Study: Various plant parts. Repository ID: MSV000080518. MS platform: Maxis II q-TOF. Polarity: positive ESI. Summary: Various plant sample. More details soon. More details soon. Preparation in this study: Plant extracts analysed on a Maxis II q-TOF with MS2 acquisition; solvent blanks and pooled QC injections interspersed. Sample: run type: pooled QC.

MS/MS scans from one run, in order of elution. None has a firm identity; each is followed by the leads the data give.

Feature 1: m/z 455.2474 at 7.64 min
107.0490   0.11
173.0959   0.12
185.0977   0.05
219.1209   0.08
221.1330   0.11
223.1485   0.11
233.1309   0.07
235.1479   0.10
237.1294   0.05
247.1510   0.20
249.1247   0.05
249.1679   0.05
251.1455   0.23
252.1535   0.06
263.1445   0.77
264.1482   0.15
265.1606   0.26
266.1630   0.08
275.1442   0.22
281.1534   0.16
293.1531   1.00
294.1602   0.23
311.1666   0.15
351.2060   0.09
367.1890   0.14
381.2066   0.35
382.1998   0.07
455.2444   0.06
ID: Candidate ion formulas, none certain: C27H35O6+ 0.11. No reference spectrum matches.

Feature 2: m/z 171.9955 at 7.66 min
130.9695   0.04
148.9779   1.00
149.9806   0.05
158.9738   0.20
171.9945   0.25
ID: Likely inorganic or metal-containing ion. (p = 0.80)

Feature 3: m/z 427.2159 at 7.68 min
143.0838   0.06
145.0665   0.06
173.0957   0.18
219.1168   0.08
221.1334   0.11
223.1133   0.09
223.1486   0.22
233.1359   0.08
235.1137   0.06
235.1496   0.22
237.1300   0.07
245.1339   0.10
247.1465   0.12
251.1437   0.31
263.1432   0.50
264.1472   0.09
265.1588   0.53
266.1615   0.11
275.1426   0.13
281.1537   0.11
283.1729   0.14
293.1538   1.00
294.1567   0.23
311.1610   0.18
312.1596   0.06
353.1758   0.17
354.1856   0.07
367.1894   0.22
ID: Probably not a sample metabolite as such: calcium adduct ion, CaC17H39O9+. (p = 0.72)

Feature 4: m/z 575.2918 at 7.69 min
173.0968   0.13 C12H13O+
181.1014   0.05 C14H13+
219.1174   0.05 C17H15+
221.1329   0.12 C17H17+
223.1123   0.08 C16H15O+
223.1488   0.14 C17H19+
233.1332   0.06 C18H17+
235.1484   0.20 C18H19+
247.1485   0.14 C19H19+
251.1441   0.23 C18H19O+
263.1442   0.49 C19H19O+
264.1470   0.11
265.1598   0.47 C19H21O+
266.1633   0.10
275.1435   0.12 C20H19O+
281.1540   0.14 C19H21O2+
283.1701   0.18 C19H23O2+
293.1551   1.00 C20H21O2+
294.1578   0.23
311.1650   0.31 C20H23O3+
312.1680   0.06
325.1801   0.05 C21H25O3+
353.1753   0.23 C22H25O4+
354.1777   0.06
367.1911   0.13 C23H27O4+
381.2063   0.17 C24H29O4+
441.2268   0.07 C26H33O6+
515.2628   0.08 C29H39O8+ (loss of C2H4O2)
ID: Best ion formula, uncertain: C31H43O10+. Another ion of the same compound would help confirm this. (p = 0.54)

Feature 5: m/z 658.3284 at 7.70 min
121.0653   1.00 C8H9O+
122.0678   0.10
149.0968   0.06 C10H13O+
161.0970   0.13 C11H13O+
187.1115   0.06 C13H15O+
201.1292   0.08 C14H17O+
225.1288   0.09 C16H17O+
229.1234   0.06 C15H17O2+
229.1603   0.10 C16H21O+
239.1437   0.09 C17H19O+
243.1401   0.07 C16H19O2+
249.1646   0.06 C19H21+
253.1580   0.06 C18H21O+
257.1541   0.09 C17H21O2+
257.1909   0.07 C18H25O+
267.1747   0.35 C19H23O+
277.1588   0.10 C20H21O+
285.1856   0.21 C19H25O2+
295.1700   0.39 C20H23O2+
296.1718   0.08
313.1803   0.50 C20H25O3+
314.1833   0.10
331.1917   0.11 C20H27O4+
355.1902   0.13 C22H27O4+
373.2003   0.18 C22H29O5+
415.2132   0.06
581.2741   0.53 C33H41O9+ (loss of C2H7NO2)
582.2758   0.19
ID: Best ion formula, uncertain: C35H48NO11+. Another ion of the same compound would help confirm this. (p = 0.60)

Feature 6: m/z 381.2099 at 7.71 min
131.0891   0.03
193.1019   0.05 C15H13+
220.1255   0.03
221.1329   0.08 C17H17+
222.1405   0.03
223.1467   0.05 C17H19+
230.1084   0.03
233.1327   0.08 C18H17+
235.1103   0.03
235.1482   0.32 C18H19+
236.1552   0.05
245.1345   0.05 C19H17+
247.1465   0.06 C19H19+
248.1169   0.05
249.1265   0.04 C18H17O+
251.1453   0.20 C18H19O+
252.1462   0.07
263.1435   1.00 C19H19O+
264.1473   0.22
265.1572   0.15 C19H21O+
266.1634   0.06
275.1454   0.03
281.1559   0.05 C19H21O2+
283.1709   0.03
293.1542   0.76 C20H21O2+ (loss of C4H8O2)
293.1945   0.03
294.1562   0.13
381.2060   0.13 precursor
ID: Best ion formula, uncertain: C24H29O4+. (p = 0.70)

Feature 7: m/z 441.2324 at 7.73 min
173.0963   0.41 C12H13O+
174.1035   0.06
181.1012   0.06 C14H13+
221.1344   0.12 C17H17+
223.1504   0.14
233.1302   0.08 C18H17+
235.1472   0.17 C18H19+
237.1246   0.06 C17H17O+
247.1506   0.11 C12H23O5+
250.1319   0.06
251.1440   0.35 C18H19O+
263.1444   0.50 C19H19O+
264.1482   0.12
265.1594   0.42 C19H21O+
266.1644   0.10
275.1429   0.08 C20H19O+
281.1544   0.22 C19H21O2+
282.1556   0.06
283.1748   0.11
293.1537   1.00 C20H21O2+
294.1570   0.29
311.1672   0.20 C20H23O3+
312.1670   0.11
323.1620   0.06 C21H23O3+
353.1753   0.31 C22H25O4+ (loss of C4H8O2)
354.1792   0.10
381.2075   0.22 C24H29O4+ (loss of C2H4O2)
441.2278   0.42 precursor
ID: Best ion formula, uncertain: C26H33O6+. A better scan would help confirm this. (p = 0.62)

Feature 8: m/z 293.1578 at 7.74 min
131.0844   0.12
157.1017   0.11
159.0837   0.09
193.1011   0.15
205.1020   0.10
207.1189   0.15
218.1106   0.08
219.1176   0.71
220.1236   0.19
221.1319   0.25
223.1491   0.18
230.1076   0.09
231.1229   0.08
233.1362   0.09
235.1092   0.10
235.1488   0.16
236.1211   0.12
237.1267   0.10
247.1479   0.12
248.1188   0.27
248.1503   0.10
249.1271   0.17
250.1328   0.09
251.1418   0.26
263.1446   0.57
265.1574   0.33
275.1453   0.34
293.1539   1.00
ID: Losses from the precursor: H2O to 275.1453, CH2O to 263.1446, C2H4O2 to 233.1362. Candidate ion formulas, none certain: C17H25O2S+ 0.19. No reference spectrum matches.

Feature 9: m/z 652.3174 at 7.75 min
124.0395   0.57 C6H6NO2+
131.0858   0.06 C10H11+
173.0969   0.12 C12H13O+
221.1335   0.13 C17H17+
223.1496   0.14 C17H19+
233.1325   0.07 C18H17+
235.1488   0.26 C18H19+
247.1501   0.13 C19H19+
251.1439   0.17 C18H19O+
263.1440   0.59 C19H19O+
264.1461   0.11
265.1595   0.43 C19H21O+
266.1629   0.09
275.1438   0.13 C20H19O+
281.1548   0.12 C19H21O2+
283.1696   0.10 C19H23O2+
293.1547   1.00 C20H21O2+
294.1563   0.24
311.1644   0.29 C20H23O3+
351.1969   0.07
381.2061   0.28 C24H29O4+
416.1855   0.26 C26H26NO4+
417.1882   0.07
434.1971   0.09
504.2381   0.07 C30H34NO6+
522.2481   0.07 C30H36NO7+
592.2902   0.07 C34H42NO8+ (loss of C2H4O2)
652.3103   0.17 precursor
ID: Best ion formula, uncertain: C36H46NO10+. A better scan would help confirm this. (p = 0.67)

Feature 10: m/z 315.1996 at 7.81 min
109.1010   0.21 C8H13+
121.1020   0.13 C9H13+
123.0812   0.17 C8H11O+
135.0824   0.13
137.0954   0.17 C9H13O+
157.1033   0.14
159.0807   0.36 C11H11O+
159.1174   0.25 C12H15+
161.0966   0.17 C11H13O+
171.1162   0.17 C13H15+
173.0967   0.43 C12H13O+
173.1314   0.17 C13H17+
177.0916   0.15 C11H13O2+
191.1422   0.15 C13H19O+
199.1118   0.21 C14H15O+
201.0915   0.15 C13H13O2+
201.1280   0.22 C14H17O+
209.1344   0.14 C16H17+
213.1284   0.15 C15H17O+
219.1396   0.19 C14H19O2+ (loss of C6H8O)
227.1439   0.18 C16H19O+ (loss of C4H8O2)
257.1572   0.15
269.1902   0.45 C19H25O+ (loss of CH2O2)
279.1744   0.16 C20H23O+ (loss of 2 H2O)
287.1982   0.14 C19H27O2+ (loss of CO)
297.1856   0.92 C20H25O2+ (loss of H2O)
298.1883   0.17
315.1951   1.00 precursor
ID: Best ion formula, uncertain: C20H27O3+. (p = 0.74)

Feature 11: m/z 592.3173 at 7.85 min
83.0492   0.15 C5H7O+
173.0957   0.10 C12H13O+
221.1336   0.10 C17H17+
223.1488   0.12 C17H19+
235.1481   0.14 C18H19+
247.1479   0.09 C19H19+
251.1427   0.15 C18H19O+
263.1446   0.41 C19H19O+
265.1595   0.41 C19H21O+
266.1625   0.10
267.1749   0.16 C19H23O+
275.1433   0.12 C20H19O+
281.1539   0.10 C19H21O2+
283.1695   0.14 C19H23O2+
293.1548   1.00 C20H21O2+
294.1577   0.24
295.1685   0.16 C20H23O2+
311.1640   0.34 C20H23O3+
313.1806   0.17 C20H25O3+
353.1746   0.29 C22H25O4+
354.1786   0.08
367.1908   0.19 C23H27O4+
381.2066   0.13
427.2111   0.09 C25H31O6+
455.2437   0.08 C27H35O6+
475.2309   0.15 C26H35O8+
515.2628   0.46 C29H39O8+ (loss of C2H7NO2)
516.2651   0.14
ID: Ion C31H46NO10+, likely [M+NH4]+ of C31H42O10; structure open. A better scan would help confirm this. (p = 0.79)

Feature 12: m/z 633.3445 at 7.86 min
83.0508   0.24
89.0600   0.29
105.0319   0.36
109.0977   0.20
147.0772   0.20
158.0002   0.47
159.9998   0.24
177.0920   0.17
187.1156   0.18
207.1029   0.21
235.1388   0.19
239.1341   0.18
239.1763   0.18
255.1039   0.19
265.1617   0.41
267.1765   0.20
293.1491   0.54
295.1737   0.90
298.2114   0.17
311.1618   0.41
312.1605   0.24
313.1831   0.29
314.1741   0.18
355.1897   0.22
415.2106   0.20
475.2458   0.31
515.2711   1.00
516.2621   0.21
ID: Small ions: 89.0600 C4H9O2+, 83.0508 C5H7O+. Often a marker: 89.0600 (polyethylene glycol unit); isomers are possible. Formula: undetermined. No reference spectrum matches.

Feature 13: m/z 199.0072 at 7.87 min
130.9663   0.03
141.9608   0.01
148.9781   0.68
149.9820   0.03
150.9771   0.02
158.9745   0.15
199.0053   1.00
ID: Likely inorganic or metal-containing ion. (p = 0.80)

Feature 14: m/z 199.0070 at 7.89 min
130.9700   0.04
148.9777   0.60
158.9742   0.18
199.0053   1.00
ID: Likely inorganic or metal-containing ion. (p = 0.80)

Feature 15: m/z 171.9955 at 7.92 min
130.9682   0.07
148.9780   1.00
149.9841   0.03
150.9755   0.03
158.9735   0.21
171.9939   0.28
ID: Likely inorganic or metal-containing ion. (p = 0.80)
